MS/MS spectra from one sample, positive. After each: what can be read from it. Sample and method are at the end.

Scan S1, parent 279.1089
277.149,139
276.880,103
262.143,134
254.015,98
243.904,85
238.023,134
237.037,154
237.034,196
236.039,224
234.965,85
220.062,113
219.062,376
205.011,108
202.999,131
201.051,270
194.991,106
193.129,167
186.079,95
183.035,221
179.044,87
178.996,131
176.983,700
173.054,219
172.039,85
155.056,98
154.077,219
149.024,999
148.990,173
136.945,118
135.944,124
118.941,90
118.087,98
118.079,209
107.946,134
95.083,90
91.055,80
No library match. No confident formula. Low-mass fragments fit 118.087 C5H12NO2+, 91.055 C7H7+. RT = 9.5 min

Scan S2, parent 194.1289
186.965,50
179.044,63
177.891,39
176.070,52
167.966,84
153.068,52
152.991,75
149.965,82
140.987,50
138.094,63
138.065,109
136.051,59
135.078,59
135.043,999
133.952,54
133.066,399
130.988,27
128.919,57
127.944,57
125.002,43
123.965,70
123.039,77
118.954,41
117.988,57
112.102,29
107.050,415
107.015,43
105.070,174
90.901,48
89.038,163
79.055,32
Tentative composition C10H16N3O+. This scan alone may not settle the call. RT = 9.5 min.
Candidates for C10H15N3O [M+H]+, with the chance of each: Guanoxyfen, N=C(N)NCCCOc1ccccc1 (28%); N-[2-(1H-imidazol-5-yl)ethyl]-3-methylbut-2-enamide, CC(C)=CC(=O)NCCc1cnc[nH]1 (6%); not listed (66%)

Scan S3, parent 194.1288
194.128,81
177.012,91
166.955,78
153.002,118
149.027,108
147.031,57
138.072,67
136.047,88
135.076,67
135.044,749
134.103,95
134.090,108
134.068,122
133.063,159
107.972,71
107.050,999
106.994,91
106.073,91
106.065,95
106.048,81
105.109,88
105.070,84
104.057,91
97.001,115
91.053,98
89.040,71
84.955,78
Composition C10H16N3O+; not identified further. This scan alone may not settle the call. RT = 9.6 min

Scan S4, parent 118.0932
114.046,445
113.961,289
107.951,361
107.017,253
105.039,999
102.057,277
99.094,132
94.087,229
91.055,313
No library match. No confident formula. RT = 9.6 min

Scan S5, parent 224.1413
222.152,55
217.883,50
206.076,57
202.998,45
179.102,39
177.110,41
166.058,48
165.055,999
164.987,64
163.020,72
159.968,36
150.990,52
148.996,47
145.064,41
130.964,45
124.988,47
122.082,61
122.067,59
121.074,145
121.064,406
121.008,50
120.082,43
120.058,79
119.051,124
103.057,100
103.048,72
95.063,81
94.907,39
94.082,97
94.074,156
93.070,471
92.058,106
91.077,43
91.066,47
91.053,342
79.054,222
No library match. Ranked ion formulas (unconfirmed): C11H18N3O2+ (score 0.24, explains 56%). RT = 9.6 min

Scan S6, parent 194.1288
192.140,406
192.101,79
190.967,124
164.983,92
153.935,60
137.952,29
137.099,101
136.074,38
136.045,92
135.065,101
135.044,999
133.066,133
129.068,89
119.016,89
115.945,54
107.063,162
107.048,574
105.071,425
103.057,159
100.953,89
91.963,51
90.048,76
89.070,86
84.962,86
Composition C10H16N3O+; not identified further. This scan alone may not settle the call. RT = 9.6 min

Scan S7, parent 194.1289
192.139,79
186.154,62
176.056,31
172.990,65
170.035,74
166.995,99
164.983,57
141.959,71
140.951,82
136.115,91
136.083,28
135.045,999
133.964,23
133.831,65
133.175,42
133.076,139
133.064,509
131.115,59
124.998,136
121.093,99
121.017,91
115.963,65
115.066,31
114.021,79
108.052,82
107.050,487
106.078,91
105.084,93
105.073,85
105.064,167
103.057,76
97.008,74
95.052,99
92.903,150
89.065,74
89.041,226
Tentative composition C10H16N3O+. The call may need more than this one scan. Much of the strong signal is not assigned to this ion. RT = 9.4 min

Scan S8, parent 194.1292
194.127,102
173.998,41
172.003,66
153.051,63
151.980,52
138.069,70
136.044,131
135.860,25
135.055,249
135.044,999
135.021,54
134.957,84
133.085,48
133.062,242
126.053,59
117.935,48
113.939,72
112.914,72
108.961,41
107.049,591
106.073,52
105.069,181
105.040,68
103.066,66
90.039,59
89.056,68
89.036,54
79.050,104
Composition C10H16N3O+; not identified further. This scan alone may not settle the call. RT = 9.7 min.
Candidates for C10H15N3O [M+H]+, with the chance of each: Guanoxyfen, N=C(N)NCCCOc1ccccc1 (35%); N-[2-(1H-imidazol-5-yl)ethyl]-3-methylbut-2-enamide, CC(C)=CC(=O)NCCc1cnc[nH]1 (8%); not listed (57%)

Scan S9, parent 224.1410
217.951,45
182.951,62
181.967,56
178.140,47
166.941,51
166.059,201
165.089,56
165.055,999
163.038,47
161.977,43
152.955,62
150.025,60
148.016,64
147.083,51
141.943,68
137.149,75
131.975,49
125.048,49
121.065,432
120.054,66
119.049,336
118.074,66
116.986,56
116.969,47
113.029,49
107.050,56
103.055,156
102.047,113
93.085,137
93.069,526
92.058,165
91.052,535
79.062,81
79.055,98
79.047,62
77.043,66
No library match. Ranked ion formulas (unconfirmed): C11H18N3O2+ (score 0.28, explains 68%). Low-mass fragments fit 79.055 C6H7+. RT = 9.7 min

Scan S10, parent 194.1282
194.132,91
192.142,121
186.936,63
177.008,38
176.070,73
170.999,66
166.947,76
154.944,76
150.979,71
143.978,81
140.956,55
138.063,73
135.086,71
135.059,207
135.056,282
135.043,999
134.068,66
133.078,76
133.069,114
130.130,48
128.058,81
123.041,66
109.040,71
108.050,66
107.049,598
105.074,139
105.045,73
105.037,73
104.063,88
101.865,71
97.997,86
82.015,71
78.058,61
Composition C10H16N3O+; not identified further. This scan alone may not settle the call. RT = 9.7 min

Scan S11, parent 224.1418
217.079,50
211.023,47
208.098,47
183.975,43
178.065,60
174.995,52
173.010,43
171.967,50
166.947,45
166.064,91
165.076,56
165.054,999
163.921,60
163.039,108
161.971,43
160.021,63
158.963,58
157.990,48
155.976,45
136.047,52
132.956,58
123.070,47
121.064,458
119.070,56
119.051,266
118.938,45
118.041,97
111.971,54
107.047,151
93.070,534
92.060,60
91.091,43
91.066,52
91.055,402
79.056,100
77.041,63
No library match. Ranked ion formulas (unconfirmed): C11H18N3O2+ (score 0.30, explains 62%). RT = 9.8 min

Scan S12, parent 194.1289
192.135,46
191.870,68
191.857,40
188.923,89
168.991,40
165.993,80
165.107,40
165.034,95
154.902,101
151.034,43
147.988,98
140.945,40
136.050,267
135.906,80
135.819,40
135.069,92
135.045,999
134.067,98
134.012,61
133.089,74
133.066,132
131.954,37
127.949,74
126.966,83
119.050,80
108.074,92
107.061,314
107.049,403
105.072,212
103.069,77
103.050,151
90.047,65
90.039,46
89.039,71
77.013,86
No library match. Ranked ion formulas (unconfirmed): C10H16N3O+ (score 0.18, explains 57%). RT = 9.8 min

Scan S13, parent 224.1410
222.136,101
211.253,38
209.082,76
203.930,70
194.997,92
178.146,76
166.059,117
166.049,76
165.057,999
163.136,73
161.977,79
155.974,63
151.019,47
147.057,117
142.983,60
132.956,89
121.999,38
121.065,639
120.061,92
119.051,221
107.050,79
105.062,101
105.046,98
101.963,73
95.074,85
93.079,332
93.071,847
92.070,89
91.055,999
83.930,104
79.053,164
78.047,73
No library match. Ranked ion formulas (unconfirmed): C11H18N3O2+ (score 0.16, explains 56%). Low-mass fragments fit 93.071 C7H9+, 92.070 C3H10NO2+. RT = 9.5 min

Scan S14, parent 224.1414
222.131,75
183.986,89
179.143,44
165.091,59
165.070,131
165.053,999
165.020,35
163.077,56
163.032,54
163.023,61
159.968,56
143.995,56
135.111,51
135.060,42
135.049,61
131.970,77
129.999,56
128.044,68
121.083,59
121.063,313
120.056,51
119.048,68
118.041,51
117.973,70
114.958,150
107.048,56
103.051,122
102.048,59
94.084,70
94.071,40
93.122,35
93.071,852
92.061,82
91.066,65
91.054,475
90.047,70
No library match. Ranked ion formulas (unconfirmed): C11H18N3O2+ (score 0.33, explains 63%). Low-mass fragments fit 135.111 C5H15N2O2+, 93.071 C7H9+. RT = 9.7 min

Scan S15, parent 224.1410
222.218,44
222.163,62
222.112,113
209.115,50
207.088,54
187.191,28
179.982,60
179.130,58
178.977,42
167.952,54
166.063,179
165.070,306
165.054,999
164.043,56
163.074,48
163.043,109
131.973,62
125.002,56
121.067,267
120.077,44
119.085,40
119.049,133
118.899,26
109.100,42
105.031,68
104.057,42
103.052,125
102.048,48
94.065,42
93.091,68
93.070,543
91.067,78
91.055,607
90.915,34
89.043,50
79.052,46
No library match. Ranked ion formulas (unconfirmed): C11H18N3O2+ (score 0.20, explains 53%). RT = 9.5 min

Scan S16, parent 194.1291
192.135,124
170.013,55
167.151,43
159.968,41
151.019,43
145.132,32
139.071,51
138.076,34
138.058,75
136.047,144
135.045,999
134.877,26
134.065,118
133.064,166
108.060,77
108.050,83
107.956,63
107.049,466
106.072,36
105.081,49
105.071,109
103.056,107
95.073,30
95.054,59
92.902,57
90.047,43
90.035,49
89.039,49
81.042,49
Composition C10H16N3O+; not identified further. This scan alone may not settle the call. Much of the strong signal is not assigned to this ion. RT = 9.9 min
